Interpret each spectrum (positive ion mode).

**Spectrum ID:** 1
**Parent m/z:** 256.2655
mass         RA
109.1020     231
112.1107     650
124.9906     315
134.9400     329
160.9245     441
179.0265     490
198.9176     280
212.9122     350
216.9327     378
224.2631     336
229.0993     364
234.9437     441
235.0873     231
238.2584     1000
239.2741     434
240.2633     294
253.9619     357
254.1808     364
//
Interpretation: Ion formula probably C16H34NO+. Much of the strong signal is not assigned to this ion. Retention time: 8.6 min.

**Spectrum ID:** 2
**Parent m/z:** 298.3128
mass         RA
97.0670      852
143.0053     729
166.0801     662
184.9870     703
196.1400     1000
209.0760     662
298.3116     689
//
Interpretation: Ion formula probably C19H40NO+. Much of the strong signal is not assigned to this ion. Retention time: 9.0 min.

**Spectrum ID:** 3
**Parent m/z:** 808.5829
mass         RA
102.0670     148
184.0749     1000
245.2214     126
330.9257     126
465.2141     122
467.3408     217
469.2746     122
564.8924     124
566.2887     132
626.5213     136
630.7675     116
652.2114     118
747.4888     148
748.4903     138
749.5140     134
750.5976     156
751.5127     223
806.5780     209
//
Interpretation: No confident match or formula. Retention time: 8.9 min.

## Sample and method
Source: Homo sapiens
MS platform: maXis
Preparation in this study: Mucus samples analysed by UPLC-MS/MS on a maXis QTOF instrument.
Study design: Mucus samples from cystic fibrosis patients (paired lung and sinus), non-CF sinusitis patients and healthy controls were profiled by LC-MS/MS. The design allows comparing sample site (lung vs sinus) within patients.
Sample: material: sinus mucus
Title: CF sinusitis samples
Keywords: cystic fibrosis, sinusitis, sputum
